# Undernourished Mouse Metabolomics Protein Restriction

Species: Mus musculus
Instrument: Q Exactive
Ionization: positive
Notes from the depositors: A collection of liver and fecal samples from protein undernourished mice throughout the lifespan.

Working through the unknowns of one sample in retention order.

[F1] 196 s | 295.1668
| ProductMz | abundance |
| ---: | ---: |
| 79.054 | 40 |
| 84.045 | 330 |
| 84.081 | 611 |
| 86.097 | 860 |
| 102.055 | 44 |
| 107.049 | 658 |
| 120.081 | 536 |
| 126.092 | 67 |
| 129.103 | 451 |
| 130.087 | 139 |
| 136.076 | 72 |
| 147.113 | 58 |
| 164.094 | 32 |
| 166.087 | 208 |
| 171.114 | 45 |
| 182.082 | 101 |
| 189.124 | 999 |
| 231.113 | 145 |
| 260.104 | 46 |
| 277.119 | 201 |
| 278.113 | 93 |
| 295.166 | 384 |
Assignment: Tentatively CC(=O)NC(CCCCNCc1ccccc1O)C(=O)O (C15H22N2O4, [M+H]+). Class: Carboxylic acids and derivatives. (p = 0.55).
Candidates for C15H22N2O4 [M+H]+, with the chance of each: CC(=O)NC(CCCCNCc1ccccc1O)C(=O)O (55%); CC(=O)N(Cc1ccccc1O)C(CCCCN)C(=O)O (8%); CC(=O)NC(CCCCNCc1ccc(O)cc1)C(=O)O (in silico) (3%); other (34%)
Peak assignments: 295.166 C15H23N2O4+ precursor; 231.113 C13H15N2O2+ loss of C2H8O2; 189.124 C8H17N2O3+ loss of C7H6O; 182.082 C9H12NO3+ loss of C6H11NO; 171.114 C8H15N2O2+ loss of C7H8O2; 166.087 C9H12NO2+ loss of C6H11NO2; 147.113 C6H15N2O2+ loss of C9H8O2; 136.076 C8H10NO+ loss of C7H13NO3; 130.087 C6H12NO2+ loss of C9H11NO2; 129.103 C6H13N2O+ loss of C9H10O3; 126.092 C7H12NO+ loss of C8H11NO3; 120.081 C8H10N+ loss of C7H13NO4; 107.049 C7H7O+ loss of C8H16N2O3; 102.055 C4H8NO2+ loss of C11H15NO2; 86.097 C5H12N+; 84.081 C5H10N+; 84.045 C4H6NO+; 79.054 C6H7+

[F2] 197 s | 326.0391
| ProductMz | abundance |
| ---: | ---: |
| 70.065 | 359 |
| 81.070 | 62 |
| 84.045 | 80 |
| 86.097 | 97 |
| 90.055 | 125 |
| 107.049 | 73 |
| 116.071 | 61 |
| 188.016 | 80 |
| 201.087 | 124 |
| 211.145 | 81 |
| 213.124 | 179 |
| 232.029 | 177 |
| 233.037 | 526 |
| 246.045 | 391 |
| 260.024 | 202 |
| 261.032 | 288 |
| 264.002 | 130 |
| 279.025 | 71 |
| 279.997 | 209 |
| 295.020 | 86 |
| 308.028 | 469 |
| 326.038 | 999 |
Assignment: Tentatively Urothion, CSc1c(C(O)CO)sc2nc3nc(N)[nH]c(=O)c3nc12 (C11H11N5O3S2, [M+H]+). (p = 0.68).
Candidates for C11H11N5O3S2 [M+H]+, with the chance of each: Urothion, CSc1c(C(O)CO)sc2nc3nc(N)[nH]c(=O)c3nc12 (68%); other (32%)
Peak assignments: 326.038 C11H12N5O3S2+ precursor; 308.028 C11H10N5O2S2+ loss of H2O; 279.997 C9H6N5O2S2+ loss of C2H6O; 264.002 C9H6N5OS2+ loss of C2H6O2; 260.024 C10H6N5O2S+ loss of CH6OS; 246.045 C10H8N5OS+ loss of CH4O2S; 232.029 C9H6N5OS+ loss of C2H6O2S; 107.049 C7H7O+; 90.055 C3H8NO2+; 84.045 C4H6NO+; 81.070 C6H9+; 70.065 C4H8N+

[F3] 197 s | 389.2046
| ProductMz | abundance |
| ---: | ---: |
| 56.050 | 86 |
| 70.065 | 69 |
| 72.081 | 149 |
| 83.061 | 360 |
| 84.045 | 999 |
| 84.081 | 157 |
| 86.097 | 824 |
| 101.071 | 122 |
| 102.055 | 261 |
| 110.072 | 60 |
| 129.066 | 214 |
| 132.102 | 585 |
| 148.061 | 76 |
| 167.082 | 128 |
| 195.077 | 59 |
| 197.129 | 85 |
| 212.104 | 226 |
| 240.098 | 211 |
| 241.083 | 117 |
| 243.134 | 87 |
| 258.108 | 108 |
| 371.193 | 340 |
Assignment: Tentatively Gln-Glu-Leu, CC(C)CC(NC(=O)C(CCC(=O)O)NC(=O)C(N)CCC(N)=O)C(=O)O or a related isomer (C16H28N4O7, [M+H]+). Class: Carboxylic acids and derivatives. (p = 0.50).
Candidates for C16H28N4O7 [M+H]+, with the chance of each: Gln-Glu-Leu, CC(C)CC(NC(=O)C(CCC(=O)O)NC(=O)C(N)CCC(N)=O)C(=O)O (34%); Gln-Glu-Ile, CCC(C)C(NC(=O)C(CCC(=O)O)NC(=O)C(N)CCC(N)=O)C(=O)O (9%); Glu-Gln-Leu, CC(C)CC(NC(=O)C(CCC(N)=O)NC(=O)C(N)CCC(=O)O)C(=O)O (8%); other (49%)
Peak assignments: 371.193 C16H27N4O6+ loss of H2O; 258.108 C10H16N3O5+ loss of C6H13NO2; 243.134 C11H19N2O4+ loss of C5H10N2O3; 241.083 C10H13N2O5+ loss of C6H16N2O2; 240.098 C10H14N3O4+ loss of C6H15NO3; 212.104 C9H14N3O3+ loss of C7H15NO4; 197.129 C10H17N2O2+ loss of C6H12N2O5; 195.077 C9H11N2O3+ loss of C7H18N2O4; 167.082 C8H11N2O2+; 148.061 C5H10NO4+; 132.102 C6H14NO2+; 129.066 C5H9N2O2+; 110.072 C5H8N3+; 102.055 C4H8NO2+; 101.071 C4H9N2O+; 86.097 C5H12N+; 84.081 C5H10N+; 84.045 C4H6NO+; 83.061 C4H7N2+; 72.081 C4H10N+; 70.065 C4H8N+; 56.050 C3H6N+

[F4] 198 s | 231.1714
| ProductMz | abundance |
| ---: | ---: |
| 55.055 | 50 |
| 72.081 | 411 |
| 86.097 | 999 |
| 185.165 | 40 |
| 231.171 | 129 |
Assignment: Tentatively H-Ile-Val-OH, CCC(C)C(N)C(=O)NC(C(=O)O)C(C)C or a related isomer (C11H22N2O3, [M+H]+). Class: Carboxylic acids and derivatives. (p = 0.52).
Candidates for C11H22N2O3 [M+H]+, with the chance of each: H-Ile-Val-OH, CCC(C)C(N)C(=O)NC(C(=O)O)C(C)C (52%); Leucylvaline, CC(C)CC(N)C(=O)NC(C(=O)O)C(C)C (6%); other (42%)
Peak assignments: 231.171 C11H23N2O3+ precursor; 185.165 C10H21N2O+ loss of CH2O2; 86.097 C5H12N+ loss of C6H11NO3; 72.081 C4H10N+ loss of C7H13NO3; 55.055 C4H7+ loss of C7H16N2O3

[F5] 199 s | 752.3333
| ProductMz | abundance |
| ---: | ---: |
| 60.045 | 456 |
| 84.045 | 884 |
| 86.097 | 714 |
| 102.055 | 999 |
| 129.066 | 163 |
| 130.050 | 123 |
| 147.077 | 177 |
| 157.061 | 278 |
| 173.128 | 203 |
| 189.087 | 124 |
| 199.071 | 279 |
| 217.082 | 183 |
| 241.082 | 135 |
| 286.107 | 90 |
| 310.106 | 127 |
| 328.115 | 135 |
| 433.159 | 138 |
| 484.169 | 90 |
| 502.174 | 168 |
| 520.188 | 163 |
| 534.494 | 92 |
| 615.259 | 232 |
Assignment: Best ion formula, uncertain: C29H50N7O16+. (p = 0.62).
Peak assignments: 189.087 C7H13N2O4+; 173.128 C8H17N2O2+; 157.061 C6H9N2O3+; 147.077 C5H11N2O3+; 130.050 C5H8NO3+; 129.066 C5H9N2O2+; 102.055 C4H8NO2+; 86.097 C5H12N+; 84.045 C4H6NO+; 60.045 C2H6NO+

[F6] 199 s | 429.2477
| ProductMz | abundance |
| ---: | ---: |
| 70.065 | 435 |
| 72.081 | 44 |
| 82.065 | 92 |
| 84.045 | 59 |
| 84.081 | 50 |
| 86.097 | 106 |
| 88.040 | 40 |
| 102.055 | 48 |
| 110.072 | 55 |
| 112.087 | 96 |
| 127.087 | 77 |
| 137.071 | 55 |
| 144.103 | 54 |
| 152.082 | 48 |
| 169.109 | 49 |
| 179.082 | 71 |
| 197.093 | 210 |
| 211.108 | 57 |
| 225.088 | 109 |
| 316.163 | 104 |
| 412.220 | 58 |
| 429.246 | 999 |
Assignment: Losses from the precursor: NH3 to 412.220. By mass alone: 102.055 C4H8NO2+, 88.040 C3H6NO2+, 86.097 C5H12N+, 84.081 C5H10N+, 84.045 C4H6NO+, 82.065 C5H8N+, 72.081 C4H10N+, 70.065 C4H8N+. Ranked ion formulas (unconfirmed): C23H33N4O4+ (score 0.19, explains 94%).

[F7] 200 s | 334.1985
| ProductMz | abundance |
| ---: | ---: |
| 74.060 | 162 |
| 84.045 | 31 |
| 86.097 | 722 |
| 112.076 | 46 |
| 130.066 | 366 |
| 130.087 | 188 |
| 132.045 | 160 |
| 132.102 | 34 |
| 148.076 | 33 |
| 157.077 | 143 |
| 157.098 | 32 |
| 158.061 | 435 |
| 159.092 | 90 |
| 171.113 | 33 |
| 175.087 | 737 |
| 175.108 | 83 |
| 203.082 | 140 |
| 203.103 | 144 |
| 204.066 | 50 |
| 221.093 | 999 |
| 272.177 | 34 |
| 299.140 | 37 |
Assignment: C14H28N3O6+; most likely C14H27N3O6 as [M+H]+. No structure assigned. This scan alone may not settle the call. (p = 0.76).
Peak assignments: 221.093 C11H13N2O3+ loss of C3H15NO3; 203.103 C8H15N2O4+ loss of C6H13NO2; 203.082 C11H11N2O2+ loss of C3H17NO4; 175.108 C7H15N2O3+ loss of C7H13NO3; 175.087 C10H11N2O+ loss of C4H17NO5; 159.092 C10H11N2+ loss of C4H17NO6; 158.061 C10H8NO+ loss of C4H20N2O5; 157.077 C10H9N2+ loss of C4H19NO6; 132.045 C8H6NO+; 130.087 C6H12NO2+; 130.066 C9H8N+; 112.076 C6H10NO+; 86.097 C5H12N+; 74.060 C3H8NO+

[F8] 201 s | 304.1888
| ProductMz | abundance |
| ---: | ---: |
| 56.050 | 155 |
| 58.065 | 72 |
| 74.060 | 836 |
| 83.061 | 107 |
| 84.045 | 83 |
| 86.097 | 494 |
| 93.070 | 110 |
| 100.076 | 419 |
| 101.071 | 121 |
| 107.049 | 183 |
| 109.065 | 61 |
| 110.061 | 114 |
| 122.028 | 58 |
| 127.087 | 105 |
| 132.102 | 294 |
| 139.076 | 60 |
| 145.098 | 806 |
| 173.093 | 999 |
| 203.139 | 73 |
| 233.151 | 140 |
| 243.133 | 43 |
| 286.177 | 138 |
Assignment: C13H26N3O5+; most likely C13H25N3O5 as [M+H]+. No structure assigned. This scan alone may not settle the call. (p = 0.86).
Peak assignments: 286.177 C13H24N3O4+ loss of H2O; 243.133 C11H19N2O4+ loss of C2H7NO; 233.151 C10H21N2O4+ loss of C3H5NO; 203.139 C9H19N2O3+ loss of C4H7NO2; 173.093 C7H13N2O3+ loss of C6H13NO2; 145.098 C6H13N2O2+ loss of C7H13NO3; 139.076 C8H11O2+ loss of C5H15N3O3; 132.102 C6H14NO2+ loss of C7H12N2O3; 127.087 C6H11N2O+ loss of C7H15NO4; 110.061 C6H8NO+ loss of C7H18N2O4; 109.065 C7H9O+ loss of C6H17N3O4; 107.049 C7H7O+ loss of C6H19N3O4; 101.071 C4H9N2O+; 100.076 C5H10NO+; 93.070 C7H9+; 86.097 C5H12N+; 84.045 C4H6NO+; 83.061 C4H7N2+; 74.060 C3H8NO+; 58.065 C3H8N+; 56.050 C3H6N+

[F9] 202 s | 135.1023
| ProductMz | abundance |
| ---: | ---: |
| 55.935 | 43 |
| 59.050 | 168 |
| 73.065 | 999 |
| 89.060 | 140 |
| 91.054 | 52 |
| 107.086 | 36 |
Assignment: Likely 2-(2-Ethoxyethoxy)ethanol, CCOCCOCCO (C6H14O3, [M+H]+). Class: Organooxygen compounds. (p = 0.79).
Candidates for C6H14O3 [M+H]+, with the chance of each: 2-(2-Ethoxyethoxy)ethanol, CCOCCOCCO (79%); other (21%)
Peak assignments: 89.060 C4H9O2+ loss of C2H6O; 73.065 C4H9O+ loss of C2H6O2; 59.050 C3H7O+ loss of C3H8O2

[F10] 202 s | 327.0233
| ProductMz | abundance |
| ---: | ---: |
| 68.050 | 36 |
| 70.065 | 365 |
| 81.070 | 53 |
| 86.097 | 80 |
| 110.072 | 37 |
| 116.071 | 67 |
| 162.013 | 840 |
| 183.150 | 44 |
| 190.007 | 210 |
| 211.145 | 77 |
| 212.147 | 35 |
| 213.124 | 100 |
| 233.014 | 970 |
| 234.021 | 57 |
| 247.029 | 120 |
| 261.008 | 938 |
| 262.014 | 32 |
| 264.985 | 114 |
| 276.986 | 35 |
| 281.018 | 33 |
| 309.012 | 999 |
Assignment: Tentatively Hirudonucleodisulfide b, CSc1c(C(O)CO)sc2nc3[nH]c(=O)[nH]c(=O)c3nc12 (C11H10N4O4S2, [M+H]+). Class: Pteridines and derivatives. This scan alone may not settle the call. (p = 0.60).
Candidates for C11H10N4O4S2 [M+H]+, with the chance of each: Hirudonucleodisulfide b, CSc1c(C(O)CO)sc2nc3[nH]c(=O)[nH]c(=O)c3nc12 (60%); other (40%)
Peak assignments: 309.012 C11H9N4O3S2+ loss of H2O; 264.985 C9H5N4O2S2+ loss of C2H6O2; 247.029 C10H7N4O2S+ loss of CH4O2S; 233.014 C9H5N4O2S+ loss of C2H6O2S; 162.013 C7H4N3S+ loss of C4H7NO4S

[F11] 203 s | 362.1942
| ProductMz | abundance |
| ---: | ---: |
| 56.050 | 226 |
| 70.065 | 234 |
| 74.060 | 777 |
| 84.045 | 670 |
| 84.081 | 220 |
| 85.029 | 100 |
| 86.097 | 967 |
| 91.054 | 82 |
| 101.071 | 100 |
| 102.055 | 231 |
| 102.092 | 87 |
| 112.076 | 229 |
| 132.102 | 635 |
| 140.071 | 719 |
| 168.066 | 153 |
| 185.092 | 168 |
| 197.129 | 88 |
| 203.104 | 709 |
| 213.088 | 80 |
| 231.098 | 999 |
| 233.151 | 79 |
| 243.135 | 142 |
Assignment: Tentatively Thr-Glu-Ile, CCC(C)C(NC(=O)C(CCC(=O)O)NC(=O)C(N)C(C)O)C(=O)O or a related isomer (C15H27N3O7, [M+H]+). Class: Polypeptides. (p = 0.51).
Candidates for C15H27N3O7 [M+H]+, with the chance of each: Thr-Glu-Leu, CC(C)CC(NC(=O)C(CCC(=O)O)NC(=O)C(N)C(C)O)C(=O)O (25%); Thr-Glu-Ile, CCC(C)C(NC(=O)C(CCC(=O)O)NC(=O)C(N)C(C)O)C(=O)O (9%); other (66%)
Peak assignments: 243.135 C11H19N2O4+ loss of C4H9NO3; 233.151 C10H21N2O4+ loss of C5H7NO3; 231.098 C9H15N2O5+ loss of C6H13NO2; 213.088 C9H13N2O4+ loss of C6H15NO3; 203.104 C8H15N2O4+ loss of C7H13NO3; 197.129 C10H17N2O2+ loss of C5H11NO5; 185.092 C8H13N2O3+ loss of C7H15NO4; 168.066 C8H10NO3+ loss of C7H18N2O4; 140.071 C7H10NO2+; 132.102 C6H14NO2+; 112.076 C6H10NO+; 102.092 C5H12NO+; 102.055 C4H8NO2+; 101.071 C4H9N2O+; 91.054 C7H7+; 86.097 C5H12N+; 85.029 C4H5O2+; 84.081 C5H10N+; 84.045 C4H6NO+; 74.060 C3H8NO+; 70.065 C4H8N+; 56.050 C3H6N+

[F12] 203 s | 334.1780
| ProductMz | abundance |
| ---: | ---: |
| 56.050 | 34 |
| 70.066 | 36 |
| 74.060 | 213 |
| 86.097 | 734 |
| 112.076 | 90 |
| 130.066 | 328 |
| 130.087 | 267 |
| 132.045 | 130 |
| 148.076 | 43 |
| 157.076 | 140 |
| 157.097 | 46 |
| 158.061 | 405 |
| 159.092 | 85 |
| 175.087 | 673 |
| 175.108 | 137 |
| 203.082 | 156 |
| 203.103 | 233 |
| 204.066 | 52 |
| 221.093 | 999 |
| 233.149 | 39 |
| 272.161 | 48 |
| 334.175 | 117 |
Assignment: C17H24N3O4+; most likely C17H23N3O4 as [M+H]+. No structure assigned. (p = 0.78).
Candidates for C17H23N3O4 [M+H]+, with the chance of each: CC(C)CC(NC(=O)C(N)CC1C(=O)Nc2ccccc21)C(=O)O (14%); CC(C)CC(N)C(=O)NC(CC1C(=O)Nc2ccccc21)C(=O)O (in silico) (7%); other (79%)
Peak assignments: 334.175 C17H24N3O4+ precursor; 221.093 C11H13N2O3+ loss of C6H11NO; 204.066 C11H10NO3+ loss of C6H14N2O; 203.103 C8H15N2O4+ loss of C9H9N; 203.082 C11H11N2O2+ loss of C6H13NO2; 175.108 C7H15N2O3+ loss of C10H9NO; 175.087 C10H11N2O+ loss of C7H13NO3; 159.092 C10H11N2+ loss of C7H13NO4; 158.061 C10H8NO+ loss of C7H16N2O3; 157.097 C7H13N2O2+ loss of C10H11NO2; 157.076 C10H9N2+ loss of C7H15NO4; 148.076 C9H10NO+ loss of C8H14N2O3; 132.045 C8H6NO+; 130.087 C6H12NO2+; 130.066 C9H8N+; 112.076 C6H10NO+; 86.097 C5H12N+; 74.060 C3H8NO+

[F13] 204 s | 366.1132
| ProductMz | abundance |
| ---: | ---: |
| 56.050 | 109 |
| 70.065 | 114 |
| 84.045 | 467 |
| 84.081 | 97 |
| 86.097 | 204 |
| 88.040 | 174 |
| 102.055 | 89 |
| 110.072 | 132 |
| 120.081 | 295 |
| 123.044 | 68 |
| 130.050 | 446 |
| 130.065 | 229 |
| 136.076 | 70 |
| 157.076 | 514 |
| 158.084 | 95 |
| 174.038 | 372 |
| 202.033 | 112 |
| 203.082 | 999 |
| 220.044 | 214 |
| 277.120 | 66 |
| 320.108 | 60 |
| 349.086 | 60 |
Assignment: Best ion formula, uncertain: C16H20N3O5S+. (p = 0.66).
Candidates for C16H19N3O5S [M+H]+, with the chance of each: CC(=O)NC(CSC(c1c[nH]c2ccccc12)C(N)C(=O)O)C(=O)O (in silico) (17%); other (83%)
Peak assignments: 349.086 C16H17N2O5S+ loss of NH3; 320.108 C15H18N3O3S+ loss of CH2O2; 277.120 C14H17N2O4+ loss of C2H3NOS; 220.044 C11H10NO2S+ loss of C5H10N2O3; 203.082 C11H11N2O2+ loss of C5H9NO3S; 202.033 C11H8NOS+ loss of C5H12N2O4; 174.038 C10H8NS+ loss of C6H12N2O5; 157.076 C10H9N2+; 136.076 C8H10NO+; 130.065 C9H8N+; 130.050 C5H8NO3+; 123.044 C7H7O2+; 120.081 C8H10N+; 110.072 C5H8N3+; 102.055 C4H8NO2+; 88.040 C3H6NO2+; 86.097 C5H12N+; 84.081 C5H10N+; 84.045 C4H6NO+; 70.065 C4H8N+; 56.050 C3H6N+

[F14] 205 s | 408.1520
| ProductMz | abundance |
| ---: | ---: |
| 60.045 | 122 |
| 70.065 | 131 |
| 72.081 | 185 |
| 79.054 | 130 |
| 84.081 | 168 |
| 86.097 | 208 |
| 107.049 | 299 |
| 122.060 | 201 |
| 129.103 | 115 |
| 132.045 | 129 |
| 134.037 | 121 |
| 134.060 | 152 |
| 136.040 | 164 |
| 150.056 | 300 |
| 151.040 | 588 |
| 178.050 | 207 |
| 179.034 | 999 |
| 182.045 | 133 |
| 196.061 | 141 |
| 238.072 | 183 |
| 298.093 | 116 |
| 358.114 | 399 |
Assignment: C16H26NO11+; most likely C16H25NO11 as [M+H]+. No structure assigned. This scan alone may not settle the call. (p = 0.84).
Peak assignments: 358.114 C15H20NO9+ loss of CH6O2; 298.093 C13H16NO7+ loss of C3H10O4; 196.061 C9H10NO4+; 182.045 C8H8NO4+; 179.034 C9H7O4+; 178.050 C9H8NO3+; 151.040 C8H7O3+; 150.056 C8H8NO2+; 136.040 C7H6NO2+; 134.060 C8H8NO+; 132.045 C8H6NO+; 122.060 C7H8NO+; 107.049 C7H7O+; 86.097 C5H12N+; 84.081 C5H10N+; 79.054 C6H7+; 72.081 C4H10N+; 70.065 C4H8N+; 60.045 C2H6NO+

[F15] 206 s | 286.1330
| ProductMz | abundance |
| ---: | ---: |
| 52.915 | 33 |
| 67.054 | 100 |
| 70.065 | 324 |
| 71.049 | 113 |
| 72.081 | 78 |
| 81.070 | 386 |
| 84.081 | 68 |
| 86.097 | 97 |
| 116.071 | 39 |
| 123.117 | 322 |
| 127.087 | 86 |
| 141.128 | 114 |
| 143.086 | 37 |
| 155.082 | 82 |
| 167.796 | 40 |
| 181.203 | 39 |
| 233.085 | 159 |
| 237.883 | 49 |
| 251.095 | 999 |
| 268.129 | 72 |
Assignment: Best ion formula, uncertain: C10H24NO6S+. (p = 0.70).
Peak assignments: 251.095 C10H19O5S+ loss of H2O + NH3; 233.085 C10H17O4S+ loss of 2 H2O + NH3; 141.128 C9H17O+ loss of CH7NO5S; 123.117 C9H15+ loss of CH9NO6S; 81.070 C6H9+; 71.049 C4H7O+; 67.054 C5H7+
